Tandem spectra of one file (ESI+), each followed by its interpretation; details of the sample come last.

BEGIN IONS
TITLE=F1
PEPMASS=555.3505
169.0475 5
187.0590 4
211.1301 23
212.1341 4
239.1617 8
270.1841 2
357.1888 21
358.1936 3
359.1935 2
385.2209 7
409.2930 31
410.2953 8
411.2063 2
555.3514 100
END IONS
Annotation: Tentatively CCCCCCCCCC(CC(=O)O)OC(=O)CC(CCCCCCC)OC1OC(C)C(O)C(O)C1O or a related isomer (C28H52O9, [M+Na]+). RT = 8.1 min.
Peak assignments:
169.0475: C6H10NaO4+
187.0590: C8H11O5+
211.1301: C10H20NaO3+
555.3514: C28H52NaO9+ (precursor)
Structure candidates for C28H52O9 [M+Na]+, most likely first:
CCCCCCCCCC(CC(=O)O)OC(=O)CC(CCCCCCC)OC1OC(C)C(O)C(O)C1O 40%
CCCCCCCCCC(CC(=O)OC(CCCCCCC)CC(=O)O)OC1OC(C)C(O)C(O)C1O 15%
none of these 45%

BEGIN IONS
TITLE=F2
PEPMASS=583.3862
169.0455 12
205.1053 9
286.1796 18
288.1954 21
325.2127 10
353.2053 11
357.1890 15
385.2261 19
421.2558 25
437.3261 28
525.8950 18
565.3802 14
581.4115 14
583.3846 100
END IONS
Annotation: Losses from the precursor: C6H10O4 to 437.3261. RT = 8.9 min

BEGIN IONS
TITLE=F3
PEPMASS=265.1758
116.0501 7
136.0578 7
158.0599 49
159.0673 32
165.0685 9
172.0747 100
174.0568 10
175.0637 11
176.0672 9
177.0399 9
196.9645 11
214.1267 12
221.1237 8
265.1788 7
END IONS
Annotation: Unknown. RT = 7.9 min

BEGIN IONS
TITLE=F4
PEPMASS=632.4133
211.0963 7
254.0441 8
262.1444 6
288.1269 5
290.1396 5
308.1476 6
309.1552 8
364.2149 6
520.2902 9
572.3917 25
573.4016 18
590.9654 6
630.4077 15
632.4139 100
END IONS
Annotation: Losses from the precursor: C2H4O2 to 572.3917. RT = 9.6 min

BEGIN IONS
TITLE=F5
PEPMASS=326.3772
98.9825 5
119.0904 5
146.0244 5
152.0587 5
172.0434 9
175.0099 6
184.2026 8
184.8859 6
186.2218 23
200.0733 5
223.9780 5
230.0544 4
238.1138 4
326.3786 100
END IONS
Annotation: Tentatively Didecyl-dimethylammonium, CCCCCCCCCC[N+](C)(C)CCCCCCCCCC or a related isomer (C22H48N, [M]+). RT = 8.0 min

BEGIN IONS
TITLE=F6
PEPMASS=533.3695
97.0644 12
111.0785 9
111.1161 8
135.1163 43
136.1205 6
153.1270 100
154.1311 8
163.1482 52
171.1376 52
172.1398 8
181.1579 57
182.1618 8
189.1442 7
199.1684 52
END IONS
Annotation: Tentatively CCCCCCCCCC(CC(=O)OC(CCCCCCC)CC(=O)O)OC1OC(C)C(O)C(O)C1O or a related isomer (C28H52O9, [M+H]+). RT = 8.1 min.
Peak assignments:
97.0644: C6H9O+
111.1161: C8H15+
135.1163: C10H15+
153.1270: C10H17O+
163.1482: C12H19+
171.1376: C10H19O2+
181.1579: C12H21O+
199.1684: C12H23O2+
Structure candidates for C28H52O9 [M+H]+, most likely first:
CCCCCCCCCC(CC(=O)OC(CCCCCCC)CC(=O)O)OC1OC(C)C(O)C(O)C1O 26%
CCCCCCCCCC(CC(=O)O)OC(=O)CC(CCCCCCC)OC1OC(C)C(O)C(O)C1O 18%
none of these 56%

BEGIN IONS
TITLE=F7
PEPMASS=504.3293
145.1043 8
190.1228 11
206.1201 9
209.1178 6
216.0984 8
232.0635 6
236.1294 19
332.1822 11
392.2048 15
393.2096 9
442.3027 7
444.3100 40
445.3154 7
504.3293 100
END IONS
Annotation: C27H47NNaO6+; most likely C27H47NO6 as [M+Na]+. No structure assigned. A better scan would help confirm this. RT = 8.8 min.
Peak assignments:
190.1228: C12H16NO+
209.1178: C12H17O3+
216.0984: C11H15NNaO2+
332.1822: C17H27NNaO4+
392.2048: C19H31NNaO6+
393.2096: C19H32NNaO6+•
442.3027: C26H43NaO4+•
504.3293: C27H47NNaO6+ (precursor)

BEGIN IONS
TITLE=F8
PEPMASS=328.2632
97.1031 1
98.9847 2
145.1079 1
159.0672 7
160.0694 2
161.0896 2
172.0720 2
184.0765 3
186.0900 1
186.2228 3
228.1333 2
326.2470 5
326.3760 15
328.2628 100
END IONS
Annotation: Best ion formula, uncertain: C22H34NO+. A better scan would help confirm this. RT = 8.2 min

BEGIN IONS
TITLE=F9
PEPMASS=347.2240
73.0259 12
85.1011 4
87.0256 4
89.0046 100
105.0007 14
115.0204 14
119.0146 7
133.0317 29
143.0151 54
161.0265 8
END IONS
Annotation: Tentatively 3-(3-dodecoxy-3-oxopropyl)sulfanylpropanoic acid, CCCCCCCCCCCCOC(=O)CCSCCC(=O)O or a related isomer (C18H34O4S, [M+H]+). RT = 8.3 min.
Peak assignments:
85.1011: C6H13+
87.0256: C4H7S+
89.0046: C3H5OS+
105.0007: C3H5O2S+
115.0204: C5H7OS+
119.0146: C4H7O2S+
133.0317: C5H9O2S+
143.0151: C6H7O2S+
161.0265: C6H9O3S+
Structure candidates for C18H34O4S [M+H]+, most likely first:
3-(3-dodecoxy-3-oxopropyl)sulfanylpropanoic acid, CCCCCCCCCCCCOC(=O)CCSCCC(=O)O 59%
none of these 41%

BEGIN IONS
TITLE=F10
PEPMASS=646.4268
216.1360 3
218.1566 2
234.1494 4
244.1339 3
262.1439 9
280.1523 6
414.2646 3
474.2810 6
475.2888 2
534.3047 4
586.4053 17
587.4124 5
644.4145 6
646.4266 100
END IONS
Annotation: Best ion formula, uncertain: C35H61NNaO8+. RT = 9.8 min.
Peak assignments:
234.1494: C14H20NO2+
244.1339: C15H18NO2+
262.1439: C15H20NO3+
474.2810: C25H41NNaO6+
475.2888: C25H42NNaO6+•
534.3047: C27H45NNaO8+
586.4053: C33H57NNaO6+
646.4266: C35H61NNaO8+ (precursor)

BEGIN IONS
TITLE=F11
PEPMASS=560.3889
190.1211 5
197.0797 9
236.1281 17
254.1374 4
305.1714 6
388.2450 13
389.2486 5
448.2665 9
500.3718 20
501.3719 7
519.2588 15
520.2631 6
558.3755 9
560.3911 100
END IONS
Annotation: C31H55NNaO6+; most likely C31H55NO6 as [M+Na]+. No structure assigned. A better scan would help confirm this. RT = 9.8 min.
Peak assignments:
190.1211: C12H16NO+
197.0797: C10H13O4+
236.1281: C13H18NO3+
254.1374: C13H20NO4+
388.2450: C21H35NNaO4+
448.2665: C23H39NNaO6+
560.3911: C31H55NNaO6+ (precursor)

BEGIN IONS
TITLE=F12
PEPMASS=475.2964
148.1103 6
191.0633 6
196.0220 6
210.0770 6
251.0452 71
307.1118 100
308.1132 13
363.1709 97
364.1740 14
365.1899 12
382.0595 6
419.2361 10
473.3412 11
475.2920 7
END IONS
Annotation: Best ion formula, uncertain: C28H44O4P+. A better scan would help confirm this. RT = 9.2 min.
Peak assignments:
251.0452: C12H12O4P+
363.1709: C20H28O4P+
419.2361: C24H36O4P+
475.2920: C28H44O4P+ (precursor)

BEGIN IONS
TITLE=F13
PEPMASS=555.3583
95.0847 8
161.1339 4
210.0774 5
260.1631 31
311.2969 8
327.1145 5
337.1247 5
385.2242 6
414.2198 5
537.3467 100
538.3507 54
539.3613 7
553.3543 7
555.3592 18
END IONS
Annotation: Losses from the precursor: H2O to 537.3467. Small ions: 95.0847 C7H11+. RT = 8.5 min

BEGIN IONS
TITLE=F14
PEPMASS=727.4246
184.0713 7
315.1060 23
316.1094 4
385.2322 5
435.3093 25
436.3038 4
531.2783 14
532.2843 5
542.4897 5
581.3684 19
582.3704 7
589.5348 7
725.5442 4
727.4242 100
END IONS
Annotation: C36H64NaO13+; most likely C36H64O13 as [M+Na]+. No structure assigned. A better scan would help confirm this. RT = 7.9 min.
Peak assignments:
385.2322: C22H34NaO4+
581.3684: C32H53O9+
727.4242: C36H64NaO13+ (precursor)

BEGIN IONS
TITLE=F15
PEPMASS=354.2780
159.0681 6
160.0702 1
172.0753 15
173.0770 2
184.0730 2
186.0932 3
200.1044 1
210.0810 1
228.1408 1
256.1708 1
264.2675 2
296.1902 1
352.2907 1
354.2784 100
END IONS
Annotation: Best ion formula, uncertain: C24H36NO+. A better scan would help confirm this. RT = 8.4 min.
Peak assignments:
159.0681: C10H9NO+•
172.0753: C11H10NO+
354.2784: C24H36NO+ (precursor)

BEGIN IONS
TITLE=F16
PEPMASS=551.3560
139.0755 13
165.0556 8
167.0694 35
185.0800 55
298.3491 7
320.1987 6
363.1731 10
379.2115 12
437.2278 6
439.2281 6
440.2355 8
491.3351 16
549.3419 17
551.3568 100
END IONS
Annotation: Best ion formula, uncertain: C31H51O8+. A better scan would help confirm this. RT = 9.5 min.
Peak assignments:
139.0755: C8H11O2+
167.0694: C9H11O3+
185.0800: C9H13O4+
320.1987: C19H28O4+•
379.2115: C21H31O6+
439.2281: C23H35O8+
440.2355: C23H36O8+•
491.3351: C29H47O6+
551.3568: C31H51O8+ (precursor)

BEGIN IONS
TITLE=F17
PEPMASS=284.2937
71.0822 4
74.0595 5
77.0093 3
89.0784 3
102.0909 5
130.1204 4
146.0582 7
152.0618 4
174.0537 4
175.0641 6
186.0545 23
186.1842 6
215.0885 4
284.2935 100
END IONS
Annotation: C18H38NO+; most likely C18H37NO as [M+H]+. No structure assigned. RT = 9.2 min

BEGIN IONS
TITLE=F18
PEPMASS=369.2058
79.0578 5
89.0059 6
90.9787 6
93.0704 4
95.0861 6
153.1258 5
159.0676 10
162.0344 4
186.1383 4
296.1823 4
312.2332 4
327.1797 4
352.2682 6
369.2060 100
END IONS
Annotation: Best ion formula, uncertain: C18H34NaO4S+. This ion alone may not settle the call. RT = 8.3 min.
Peak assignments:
89.0059: C3H5OS+
93.0704: C7H9+
95.0861: C7H11+
153.1258: C10H17O+
369.2060: C18H34NaO4S+ (precursor)

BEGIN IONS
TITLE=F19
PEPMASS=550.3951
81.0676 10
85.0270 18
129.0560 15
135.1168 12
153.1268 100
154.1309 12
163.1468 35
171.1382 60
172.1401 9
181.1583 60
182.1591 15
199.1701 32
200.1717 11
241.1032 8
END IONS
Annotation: C28H56NO9+; most likely C28H52O9 as [M+NH4]+. No structure assigned. RT = 8.1 min.
Peak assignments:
85.0270: C4H5O2+
135.1168: C10H15+
153.1268: C10H17O+
163.1468: C12H19+
171.1382: C10H19O2+
181.1583: C12H21O+
Structure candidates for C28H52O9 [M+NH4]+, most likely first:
CCCCCCCCCC(CC(=O)O)OC(=O)CC(CCCCCCC)OC1OC(C)C(O)C(O)C1O 30%
CCCCCCCCCC(CC(=O)OC(CCCCCCC)CC(=O)O)OC1OC(C)C(O)C(O)C1O 24%
none of these 46%

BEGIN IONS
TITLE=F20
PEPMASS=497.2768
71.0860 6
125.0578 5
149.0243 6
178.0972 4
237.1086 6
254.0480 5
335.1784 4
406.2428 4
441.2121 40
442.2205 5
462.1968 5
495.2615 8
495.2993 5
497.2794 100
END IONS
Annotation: Tentatively Cc1c(C)c(S(=O)(=O)NC(N)=NCCCC(N)C(=O)OC(C)(C)C)c(C)c2c1OC(C)(C)CC2 (C24H40N4O5S, [M+H]+). A better scan would help confirm this. RT = 9.7 min.
Peak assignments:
71.0860: C5H11+
125.0578: C5H7N3O+•
178.0972: C9H12N3O+
237.1086: C11H15N3O3+•
254.0480: C11H12NO4S+
335.1784: C18H27N2O2S+
406.2428: C22H34N2O5+•
441.2121: C20H33N4O5S+
442.2205: C20H34N4O5S+•
497.2794: C24H41N4O5S+ (precursor)
Structure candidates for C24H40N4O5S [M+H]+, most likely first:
Cc1c(C)c(S(=O)(=O)NC(N)=NCCCC(N)C(=O)OC(C)(C)C)c(C)c2c1OC(C)(C)CC2 60%
none of these 40%

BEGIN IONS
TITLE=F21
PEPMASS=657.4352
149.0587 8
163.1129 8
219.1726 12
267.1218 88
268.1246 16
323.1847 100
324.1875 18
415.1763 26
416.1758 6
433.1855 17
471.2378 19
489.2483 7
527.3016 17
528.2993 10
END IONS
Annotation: Tentatively CC(C)(C)c1cc(CCC(=O)OCC(CO)(CO)COC(=O)CCc2cc(C(C)(C)C)c(O)c(C(C)(C)C)c2)cc(C(C)(C)C)c1O (C39H60O8, [M+H]+). Likely class: Benzene and substituted derivatives. RT = 8.5 min.
Peak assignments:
149.0587: C9H9O2+
219.1726: C15H23O+
267.1218: C14H19O5+
323.1847: C18H27O5+
415.1763: C23H27O7+
433.1855: C23H29O8+
471.2378: C27H35O7+
489.2483: C27H37O8+
527.3016: C31H43O7+
Structure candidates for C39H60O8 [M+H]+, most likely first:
CC(C)(C)c1cc(CCC(=O)OCC(CO)(CO)COC(=O)CCc2cc(C(C)(C)C)c(O)c(C(C)(C)C)c2)cc(C(C)(C)C)c1O 65%
CC(C)(C)c1cc(CCC(=O)OCC(C)(COC(=O)CCc2cc(C(C)(C)C)c(O)c(C(C)(C)C)c2)C(O)O)cc(C(C)(C)C)c1O 7%
none of these 28%

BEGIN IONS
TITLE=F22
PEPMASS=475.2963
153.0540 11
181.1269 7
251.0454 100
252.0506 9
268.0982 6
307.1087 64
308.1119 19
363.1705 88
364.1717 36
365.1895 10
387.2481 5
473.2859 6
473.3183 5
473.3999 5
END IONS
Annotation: C28H44O4P+; most likely C28H43O4P as [M+H]+. No structure assigned. A better scan would help confirm this. RT = 9.7 min.
Peak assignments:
251.0454: C12H12O4P+
307.1087: C16H20O4P+
363.1705: C20H28O4P+
Structure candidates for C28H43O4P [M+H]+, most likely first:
bis(2,4-ditert-butylphenyl) hydrogen phosphate, CC(C)(C)c1ccc(OP(=O)(O)Oc2ccc(C(C)(C)C)cc2C(C)(C)C)c(C(C)(C)C)c1 36%
bis(2,6-ditert-butylphenyl) hydrogen phosphate, CC(C)(C)c1cccc(C(C)(C)C)c1OP(=O)(O)Oc1c(C(C)(C)C)cccc1C(C)(C)C 5%
bis(4-tert-butylphenyl) 2-ethylhexyl phosphate, CCCCC(CC)COP(=O)(Oc1ccc(C(C)(C)C)cc1)Oc1ccc(C(C)(C)C)cc1 3%
CC(C)(C)CC(C)(C)c1ccc(OP(=O)(O)Oc2ccc(C(C)(C)CC(C)(C)C)cc2)cc1 3%
none of these 53%

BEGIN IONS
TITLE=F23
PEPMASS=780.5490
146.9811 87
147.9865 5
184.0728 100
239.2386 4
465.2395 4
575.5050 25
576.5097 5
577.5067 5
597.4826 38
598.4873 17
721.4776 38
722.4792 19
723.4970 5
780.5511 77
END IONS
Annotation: Best ion formula, uncertain: C42H80NNaO8P+. RT = 9.2 min.
Peak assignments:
146.9811: C2H5NaO4P+
465.2395: C23H39NaO6P+
721.4776: C39H71NaO8P+
780.5511: C42H80NNaO8P+ (precursor)

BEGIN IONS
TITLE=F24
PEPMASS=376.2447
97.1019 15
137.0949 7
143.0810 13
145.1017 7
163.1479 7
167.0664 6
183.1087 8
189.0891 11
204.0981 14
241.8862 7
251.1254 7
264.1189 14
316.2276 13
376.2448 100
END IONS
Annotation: Best ion formula, uncertain: C22H34NO4+. A better scan would help confirm this. RT = 7.8 min

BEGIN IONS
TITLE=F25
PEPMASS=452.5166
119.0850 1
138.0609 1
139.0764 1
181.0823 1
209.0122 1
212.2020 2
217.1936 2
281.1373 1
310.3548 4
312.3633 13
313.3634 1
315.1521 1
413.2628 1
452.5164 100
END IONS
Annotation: C31H66N+; most likely C31H66N as [M]+. No structure assigned. RT = 9.5 min

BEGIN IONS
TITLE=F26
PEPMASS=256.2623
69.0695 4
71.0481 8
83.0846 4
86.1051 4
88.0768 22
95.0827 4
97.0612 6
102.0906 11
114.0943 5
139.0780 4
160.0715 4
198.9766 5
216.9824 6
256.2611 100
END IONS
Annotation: C16H34NO+; most likely C16H33NO as [M+H]+. No structure assigned. RT = 8.3 min

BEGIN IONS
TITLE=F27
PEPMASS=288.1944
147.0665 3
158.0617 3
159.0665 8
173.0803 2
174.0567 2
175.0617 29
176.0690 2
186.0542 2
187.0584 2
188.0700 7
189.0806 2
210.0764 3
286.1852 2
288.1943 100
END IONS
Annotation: Ion formula C18H26NO2+; adduct and structure open. A better scan would help confirm this. RT = 7.8 min.
Peak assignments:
159.0665: C10H9NO+•
175.0617: C10H9NO2+•
176.0690: C10H10NO2+
188.0700: C11H10NO2+
288.1943: C18H26NO2+ (precursor)

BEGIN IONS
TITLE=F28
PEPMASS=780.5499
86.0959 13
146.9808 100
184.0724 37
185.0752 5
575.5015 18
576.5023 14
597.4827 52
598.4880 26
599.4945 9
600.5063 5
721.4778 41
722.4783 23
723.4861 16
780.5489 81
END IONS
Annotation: C42H80NNaO8P+; most likely C42H80NO8P as [M+Na]+. No structure assigned. RT = 8.6 min.
Peak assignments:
86.0959: C5H12N+
146.9808: C2H5NaO4P+
598.4880: C33H70NNaO4P+
721.4778: C39H71NaO8P+
722.4783: C39H72NaO8P+•
723.4861: C39H73NaO8P+
780.5489: C42H80NNaO8P+ (precursor)

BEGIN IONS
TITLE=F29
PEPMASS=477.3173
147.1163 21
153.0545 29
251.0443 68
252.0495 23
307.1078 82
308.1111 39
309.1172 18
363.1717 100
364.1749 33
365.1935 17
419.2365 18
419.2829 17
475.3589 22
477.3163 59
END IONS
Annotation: Best ion formula, uncertain: C26H46NaO6+. A better scan would help confirm this. Much of the strong signal is not assigned to this ion. RT = 9.8 min

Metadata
Species: Pseudomonas aeruginosa
MS platform: impact
Sample: strain: PAO1; setting: static 24-well plate, 37 C; medium: SCFM1 artificial sputum medium; porcine gastric mucin: none; time: 72 h
Dataset: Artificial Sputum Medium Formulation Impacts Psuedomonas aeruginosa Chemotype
